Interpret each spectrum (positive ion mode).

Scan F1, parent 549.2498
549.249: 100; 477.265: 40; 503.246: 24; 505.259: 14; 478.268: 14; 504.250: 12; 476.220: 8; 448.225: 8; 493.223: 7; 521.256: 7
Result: Tentatively C=Cc1c(C)c2cc3nc4c5c6nc(cc7[nH]c(cc1[nH]2)c(C)c7CC)C(C)=C6C(=O)OC5(O)C(=O)CCC4C3C or a related isomer (C33H32N4O4, [M+H]+). Class: Tetrapyrroles and derivatives. (p = 0.50). Retention 1027 s.
Annotated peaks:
  549.249 precursor
  521.256 C32H33N4O3+
  505.259 C32H33N4O2+
  503.246 C32H31N4O2+
  493.223 C30H29N4O3+
  477.265 C31H33N4O+
  448.225 C29H28N4O+•
Structure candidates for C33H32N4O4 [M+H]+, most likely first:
  C=Cc1c(C)c2cc3nc4c5c6nc(cc7[nH]c(cc1[nH]2)c(C)c7CC)C(C)=C6C(=O)OC5(O)C(=O)CCC4C3C: 35%
  C=CC1=C(C)c2cc3[nH]c(c4c5[nH]c(cc6nc(cc1n2)C(C)=C6CC)c(C)c5C(=O)OC4=O)C(CCC=O)C3C (in silico): 4%
  something else: 61%

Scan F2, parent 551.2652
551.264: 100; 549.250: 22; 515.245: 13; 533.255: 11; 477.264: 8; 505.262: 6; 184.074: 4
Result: Tentative composition C33H35N4O4+. This ion alone may not settle the call. (p = 0.68). Retention 1006 s.
Annotated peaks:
  551.264 precursor
  533.255 C33H33N4O3+
  515.245 C33H31N4O2+
  477.264 C31H33N4O+

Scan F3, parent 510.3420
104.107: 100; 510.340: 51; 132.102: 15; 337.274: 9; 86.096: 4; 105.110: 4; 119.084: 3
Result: Likely LDGCC 18:4, CCC=CCC=CCC=CCC=CCCCCC(=O)OCC(O)COC(OCC[N+](C)(C)C)C(=O)[O-] or a close isomer (C28H47NO7, [M+H]+). Class: Fatty Acyls. (p = 0.77). Retention 721 s.
Annotated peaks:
  510.340 precursor
  337.274 C21H37O3+
  132.102 C6H14NO2+
  104.107 C5H14NO+
  86.096 C5H12N+
Structure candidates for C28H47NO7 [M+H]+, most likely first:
  LDGCC 18:4, CCC=CCC=CCC=CCC=CCCCCC(=O)OCC(O)COC(OCC[N+](C)(C)C)C(=O)[O-]: 77%
  something else: 23%

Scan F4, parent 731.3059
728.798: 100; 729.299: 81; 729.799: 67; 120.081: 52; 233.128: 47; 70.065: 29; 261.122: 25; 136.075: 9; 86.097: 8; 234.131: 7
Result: Low-mass fragments fit 120.081 C8H10N+, 86.097 C5H12N+, 70.065 C4H8N+. Possible markers: 120.081 (phenylalanine immonium), 70.065 (proline immonium). Retention 469 s.

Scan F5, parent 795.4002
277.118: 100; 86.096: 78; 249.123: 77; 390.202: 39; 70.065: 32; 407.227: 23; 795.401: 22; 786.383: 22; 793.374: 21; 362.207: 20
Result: Low-mass fragments fit 86.096 C5H12N+, 70.065 C4H8N+. Possible markers: 86.096 (leucine or isoleucine immonium), 70.065 (proline immonium). Retention 580 s.

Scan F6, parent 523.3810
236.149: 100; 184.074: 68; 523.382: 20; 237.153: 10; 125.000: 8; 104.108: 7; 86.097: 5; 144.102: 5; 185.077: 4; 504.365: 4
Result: Low-mass fragments fit 104.108 C5H14NO+, 86.097 C5H12N+. Retention 774 s.

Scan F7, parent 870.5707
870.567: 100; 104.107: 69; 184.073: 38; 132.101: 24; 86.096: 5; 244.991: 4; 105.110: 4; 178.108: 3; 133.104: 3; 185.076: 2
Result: Low-mass fragments fit 104.107 C5H14NO+, 86.096 C5H12N+. Possible markers: 104.107 (choline). Retention 1059 s.

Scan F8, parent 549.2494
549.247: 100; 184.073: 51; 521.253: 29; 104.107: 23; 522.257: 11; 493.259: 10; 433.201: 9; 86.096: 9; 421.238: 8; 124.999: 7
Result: Low-mass fragments fit 104.107 C5H14NO+, 86.096 C5H12N+. Possible markers: 104.107 (choline). Retention 934 s.

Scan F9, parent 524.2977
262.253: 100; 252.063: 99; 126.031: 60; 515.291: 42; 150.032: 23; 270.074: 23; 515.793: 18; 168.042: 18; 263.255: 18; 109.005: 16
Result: A weak lead: PC 16:1;O, C24H46NO9P, [M+H]+. This spectrum alone may not be enough to confirm it. (p = 0.56). Retention 962 s.
Annotated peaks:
  270.074 C8H17NO7P+
  262.253 C18H32N+
  252.063 C8H15NO6P+
  168.042 C4H11NO4P+
  150.032 C4H9NO3P+
  126.031 C2H9NO3P+
  109.005 C2H6O3P+

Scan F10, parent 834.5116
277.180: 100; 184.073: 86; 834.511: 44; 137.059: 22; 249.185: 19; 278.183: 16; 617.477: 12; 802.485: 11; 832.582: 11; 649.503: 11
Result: Losses from the precursor: CH4O to 802.485. Retention 1088 s.

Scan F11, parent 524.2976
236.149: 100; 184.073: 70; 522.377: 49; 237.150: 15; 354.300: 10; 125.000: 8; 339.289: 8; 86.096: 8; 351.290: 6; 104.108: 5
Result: A weak lead: PC 16:1;O, C24H46NO9P, [M+H]+. (p = 0.81). Retention 766 s.
Annotated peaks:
  354.300 C21H40NO3+
  351.290 C22H39O3+
  339.289 C21H39O3+
  236.149 C10H22NO5+
  125.000 C2H6O4P+
  86.096 C5H12N+

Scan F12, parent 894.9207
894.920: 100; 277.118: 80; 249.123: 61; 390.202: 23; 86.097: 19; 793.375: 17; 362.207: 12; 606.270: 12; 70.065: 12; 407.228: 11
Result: Low-mass fragments fit 86.097 C5H12N+, 70.065 C4H8N+. Possible markers: 86.097 (leucine or isoleucine immonium). Retention 517 s.

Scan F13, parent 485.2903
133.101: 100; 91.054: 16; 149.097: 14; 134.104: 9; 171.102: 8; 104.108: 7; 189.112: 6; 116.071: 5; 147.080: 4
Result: [M+H]+ of C29H40O6, probably CCCc1ccc(C2OC(C(O)CO)C3OC(c4ccc(CCC)cc4)OC(CCC)C3O2)cc1. Class: Benzene and substituted derivatives. (p = 0.73). Retention 901 s.
Annotated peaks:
  189.112 C9H17O4+
  171.102 C9H15O3+
  149.097 C10H13O+
  133.101 C10H13+
  91.054 C7H7+ benzyl/tropylium
Structure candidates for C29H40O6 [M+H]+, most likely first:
  CCCc1ccc(C2OC(C(O)CO)C3OC(c4ccc(CCC)cc4)OC(CCC)C3O2)cc1: 73%
  something else: 27%

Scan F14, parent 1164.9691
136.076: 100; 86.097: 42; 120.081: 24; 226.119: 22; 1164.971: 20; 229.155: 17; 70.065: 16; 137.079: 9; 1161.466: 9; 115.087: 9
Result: Low-mass fragments fit 136.076 C8H10NO+, 120.081 C8H10N+, 115.087 C5H11N2O+, 86.097 C5H12N+, 70.065 C4H8N+. Possible markers: 136.076 (tyrosine immonium), 120.081 (phenylalanine immonium), 86.097 (leucine or isoleucine immonium). Retention 495 s.

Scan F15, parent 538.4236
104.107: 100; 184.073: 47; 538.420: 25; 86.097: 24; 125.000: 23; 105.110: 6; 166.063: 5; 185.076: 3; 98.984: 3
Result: Likely formula C28H60NO6P ([M+H]+, ion C28H61NO6P+). Class: Glycerophospholipids. (p = 0.87). Retention 991 s.
Annotated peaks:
  538.420 precursor
  166.063 C5H13NO3P+
  125.000 C2H6O4P+
  104.107 C5H14NO+
  86.097 C5H12N+

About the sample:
Sample origin: Orbicella faveolata
Mass spectrometer: impact II
Preparation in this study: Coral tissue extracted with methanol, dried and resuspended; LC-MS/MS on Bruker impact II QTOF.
Setting: ECA
Time: Winter
Treatment: epoxy
Material: coral tissue extract
Health: healthy (SCTLD absent)
Title: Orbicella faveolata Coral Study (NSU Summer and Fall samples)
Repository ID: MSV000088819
